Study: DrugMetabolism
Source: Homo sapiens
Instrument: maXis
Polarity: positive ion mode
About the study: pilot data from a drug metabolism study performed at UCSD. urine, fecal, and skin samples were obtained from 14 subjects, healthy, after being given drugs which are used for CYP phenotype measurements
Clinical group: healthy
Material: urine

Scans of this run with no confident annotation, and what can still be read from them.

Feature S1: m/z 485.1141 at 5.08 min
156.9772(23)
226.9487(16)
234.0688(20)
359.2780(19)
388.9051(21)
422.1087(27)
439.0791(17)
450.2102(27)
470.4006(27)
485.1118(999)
Tentative composition C23H21F3N2NaO3S+. Another ion of the same compound would help confirm this.

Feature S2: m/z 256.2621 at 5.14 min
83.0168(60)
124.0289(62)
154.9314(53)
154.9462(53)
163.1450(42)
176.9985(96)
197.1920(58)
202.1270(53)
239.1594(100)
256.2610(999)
Tentative composition C16H34NO+. This scan alone may not settle the call.

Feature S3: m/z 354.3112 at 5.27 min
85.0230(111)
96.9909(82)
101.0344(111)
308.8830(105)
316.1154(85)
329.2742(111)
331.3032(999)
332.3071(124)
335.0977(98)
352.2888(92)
Tentative composition C23H41NNa+. Another ion of the same compound would help confirm this. Some main peaks are unassigned, so the spectrum may be mixed.

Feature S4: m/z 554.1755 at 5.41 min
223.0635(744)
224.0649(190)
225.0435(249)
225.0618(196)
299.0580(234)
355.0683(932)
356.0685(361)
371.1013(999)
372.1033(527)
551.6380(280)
Likely siloxane background ion. Confidence 0.95.

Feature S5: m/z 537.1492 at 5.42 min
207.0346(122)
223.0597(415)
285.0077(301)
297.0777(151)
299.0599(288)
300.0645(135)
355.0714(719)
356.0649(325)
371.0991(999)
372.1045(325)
Likely siloxane background ion. Confidence 0.95.

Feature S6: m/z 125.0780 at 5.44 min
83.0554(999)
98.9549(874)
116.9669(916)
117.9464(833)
Likely inorganic or metal-containing ion. This scan alone may not settle the call. Confidence 0.70.

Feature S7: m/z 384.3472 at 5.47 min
82.9367(65)
95.0796(84)
142.1165(68)
170.1663(95)
212.1974(95)
304.3149(82)
321.3196(71)
324.3222(101) <C21H42NO+ (C2H4O2 lost)>
338.3399(999) <C22H44NO+ (CH2O2 lost)>
339.3391(68)
Tentative composition C23H46NO3+. Confidence 0.81.

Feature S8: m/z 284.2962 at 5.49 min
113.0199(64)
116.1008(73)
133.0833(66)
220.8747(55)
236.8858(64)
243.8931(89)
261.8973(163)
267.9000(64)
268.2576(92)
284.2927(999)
Tentative composition C18H38NO+. This scan alone may not settle the call.

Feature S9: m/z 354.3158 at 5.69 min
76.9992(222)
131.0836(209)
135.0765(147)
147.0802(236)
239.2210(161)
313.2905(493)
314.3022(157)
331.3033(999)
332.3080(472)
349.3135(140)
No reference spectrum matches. No formula scored well.

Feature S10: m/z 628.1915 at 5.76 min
223.0590(358) <C11H11O5+>
355.0728(494)
356.0742(230)
357.0421(147) <C14H13O11+>
371.1012(999)
372.0988(154)
373.0954(150) <C12H21O13+>
445.1211(274)
446.1138(227) <C14H24NO15+ (C13H10O lost)>
625.0371(394)
Tentative composition C27H34NO16+. This scan alone may not settle the call. Confidence 0.82.

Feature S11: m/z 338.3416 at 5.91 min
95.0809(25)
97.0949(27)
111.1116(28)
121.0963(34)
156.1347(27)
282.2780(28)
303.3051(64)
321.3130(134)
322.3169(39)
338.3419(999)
Composition C22H44NO+; not identified further. This scan alone may not settle the call.

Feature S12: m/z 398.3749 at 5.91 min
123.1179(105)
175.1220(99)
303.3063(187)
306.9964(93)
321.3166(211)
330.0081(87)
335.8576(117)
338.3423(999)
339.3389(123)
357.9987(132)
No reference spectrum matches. Candidate ion formulas, none certain: C23H48N3O2+, score 0.23. By mass alone: 123.1179 C9H15+.

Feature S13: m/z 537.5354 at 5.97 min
281.2947(240) <C18H37N2+>
282.2779(638) <C18H36NO+>
283.2777(105)
284.2788(25)
299.3055(352) <C18H39N2O+>
300.3070(112)
489.8050(91)
490.8618(28)
519.5244(62) <C34H67N2O+ (H2O lost)>
537.5358(999) <C34H69N2O2+ precursor>
C34H69N2O2+; most likely C34H68N2O2 as [M+H]+. No structure assigned. This scan alone may not settle the call. Confidence 0.72.
Candidates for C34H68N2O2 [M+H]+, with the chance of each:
N-[2-(hexadecanoylamino)ethyl]hexadecanamide, CCCCCCCCCCCCCCCC(=O)NCCNC(=O)CCCCCCCCCCCCCCC (23%)
2-hexyl-N-[2-(2-hexyldecanoylamino)ethyl]decanamide, CCCCCCCCC(CCCCCC)C(=O)NCCNC(=O)C(CCCCCC)CCCCCCCC (4%)
none of these (73%)

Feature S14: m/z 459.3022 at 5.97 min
80.9418(92)
149.0598(104)
181.9429(116)
237.0486(86)
291.1168(452)
347.1773(999) <C20H28O3P+ (C8H16 lost)>
348.1791(266)
403.2354(623) <C24H36O3P+ (C4H8 lost)>
404.2239(76)
457.2749(98)
Tentative composition C28H44O3P+. Class: Benzene and substituted derivatives. This scan alone may not settle the call. Confidence 0.76.
Candidates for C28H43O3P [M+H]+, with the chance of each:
bis(2,4-ditert-butylphenyl) hydrogen phosphite, CC(C)(C)c1ccc(OP(O)Oc2ccc(C(C)(C)C)cc2C(C)(C)C)c(C(C)(C)C)c1 (32%)
none of these (68%)

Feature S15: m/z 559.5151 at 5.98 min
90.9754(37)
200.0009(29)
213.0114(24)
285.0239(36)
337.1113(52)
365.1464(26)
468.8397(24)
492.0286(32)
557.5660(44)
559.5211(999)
Tentative composition C34H68N2NaO2+. Another ion of the same compound would help confirm this.

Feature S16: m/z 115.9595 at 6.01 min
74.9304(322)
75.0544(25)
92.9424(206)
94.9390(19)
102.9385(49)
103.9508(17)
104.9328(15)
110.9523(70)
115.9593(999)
Likely inorganic or metal-containing ion. Confidence 0.80.

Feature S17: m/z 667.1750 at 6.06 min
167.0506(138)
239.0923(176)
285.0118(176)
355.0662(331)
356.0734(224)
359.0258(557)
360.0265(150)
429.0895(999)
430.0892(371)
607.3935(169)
Likely siloxane background ion. Confidence 0.95.

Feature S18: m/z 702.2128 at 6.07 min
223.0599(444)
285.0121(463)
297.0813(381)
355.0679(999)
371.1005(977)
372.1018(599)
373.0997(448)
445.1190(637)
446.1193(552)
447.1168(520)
Likely siloxane background ion. Confidence 0.95.

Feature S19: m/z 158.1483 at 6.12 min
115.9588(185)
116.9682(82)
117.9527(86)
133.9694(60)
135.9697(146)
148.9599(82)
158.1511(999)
Likely inorganic or metal-containing ion. This scan alone may not settle the call. Confidence 0.66.

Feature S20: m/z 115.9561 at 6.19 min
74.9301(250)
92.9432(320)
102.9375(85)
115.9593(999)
Likely inorganic or metal-containing ion. Confidence 0.80.

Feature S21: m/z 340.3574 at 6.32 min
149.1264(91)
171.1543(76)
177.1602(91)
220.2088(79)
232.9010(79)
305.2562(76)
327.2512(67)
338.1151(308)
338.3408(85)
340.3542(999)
Tentative composition C22H46NO+. This scan alone may not settle the call.

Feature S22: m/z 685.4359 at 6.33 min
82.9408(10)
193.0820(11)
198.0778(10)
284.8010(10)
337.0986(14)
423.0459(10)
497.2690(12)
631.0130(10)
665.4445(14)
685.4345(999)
Composition C42H63NaO4P+; not identified further. Another ion of the same compound would help confirm this.

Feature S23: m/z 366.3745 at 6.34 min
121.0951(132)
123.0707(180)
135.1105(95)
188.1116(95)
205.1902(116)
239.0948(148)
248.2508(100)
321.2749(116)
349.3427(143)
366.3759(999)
Composition C24H48NO+; not identified further. This scan alone may not settle the call.

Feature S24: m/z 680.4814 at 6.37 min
337.1015(134)
365.1366(332)
495.2632(128) <C30H40O4P+ (C12H27N lost)>
551.3270(197) <C34H48O4P+ (C8H19N lost)>
552.3259(98) <C33H47NO4P+ (C9H20 lost)>
607.3919(265) <C38H56O4P+ (C4H11N lost)>
608.3890(143) <C37H55NO4P+ (C5H12 lost)>
663.4539(999) <C42H64O4P+ (NH3 lost)>
664.4588(280)
665.4651(100)
Tentatively Tris(2,4-di-tert-butylphenyl)phosphate, CC(C)(C)c1ccc(OP(=O)(Oc2ccc(C(C)(C)C)cc2C(C)(C)C)Oc2ccc(C(C)(C)C)cc2C(C)(C)C)c(C(C)(C)C)c1 (C42H63O4P, [M+NH4]+). Confidence 0.61.
Candidates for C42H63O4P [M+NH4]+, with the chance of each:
Tris(2,4-di-tert-butylphenyl)phosphate, CC(C)(C)c1ccc(OP(=O)(Oc2ccc(C(C)(C)C)cc2C(C)(C)C)Oc2ccc(C(C)(C)C)cc2C(C)(C)C)c(C(C)(C)C)c1 (61%)
none of these (39%)

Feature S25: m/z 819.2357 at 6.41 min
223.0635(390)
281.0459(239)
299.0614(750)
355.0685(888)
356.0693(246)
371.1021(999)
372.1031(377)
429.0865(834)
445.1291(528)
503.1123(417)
Likely siloxane background ion. Confidence 0.95.

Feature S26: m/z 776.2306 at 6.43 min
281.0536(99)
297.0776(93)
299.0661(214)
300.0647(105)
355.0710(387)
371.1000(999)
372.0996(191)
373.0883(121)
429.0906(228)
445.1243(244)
Likely siloxane background ion. This scan alone may not settle the call. Confidence 0.93.

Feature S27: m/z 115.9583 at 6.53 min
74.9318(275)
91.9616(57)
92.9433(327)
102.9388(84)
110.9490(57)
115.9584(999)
Likely inorganic or metal-containing ion. Confidence 0.80.

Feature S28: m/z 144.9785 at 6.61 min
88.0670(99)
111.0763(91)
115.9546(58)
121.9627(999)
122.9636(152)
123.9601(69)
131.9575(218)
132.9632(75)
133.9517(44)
Likely inorganic or metal-containing ion. This scan alone may not settle the call. Confidence 0.70.

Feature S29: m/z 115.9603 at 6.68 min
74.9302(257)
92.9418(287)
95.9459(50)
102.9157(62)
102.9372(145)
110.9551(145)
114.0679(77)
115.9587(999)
Likely inorganic or metal-containing ion. Confidence 0.80.

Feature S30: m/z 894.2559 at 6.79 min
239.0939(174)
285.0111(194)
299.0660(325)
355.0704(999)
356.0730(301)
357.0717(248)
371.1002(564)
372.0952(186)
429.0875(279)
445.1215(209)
Likely siloxane background ion. This scan alone may not settle the call. Confidence 0.93.

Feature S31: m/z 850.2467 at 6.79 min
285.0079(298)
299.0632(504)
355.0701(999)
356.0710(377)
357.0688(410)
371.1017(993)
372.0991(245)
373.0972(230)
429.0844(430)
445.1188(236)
Likely siloxane background ion. This scan alone may not settle the call. Confidence 0.93.

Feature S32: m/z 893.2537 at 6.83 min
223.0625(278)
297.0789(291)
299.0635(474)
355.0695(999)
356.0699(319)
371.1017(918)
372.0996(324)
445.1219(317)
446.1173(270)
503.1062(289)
Likely siloxane background ion. This scan alone may not settle the call. Confidence 0.93.

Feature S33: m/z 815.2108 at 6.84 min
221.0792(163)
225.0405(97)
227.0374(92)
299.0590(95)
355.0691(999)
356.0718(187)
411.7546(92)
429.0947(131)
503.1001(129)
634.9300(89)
Likely siloxane background ion. This scan alone may not settle the call. Confidence 0.93.

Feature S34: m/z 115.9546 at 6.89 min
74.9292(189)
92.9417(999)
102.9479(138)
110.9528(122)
Likely inorganic or metal-containing ion. Confidence 0.80.
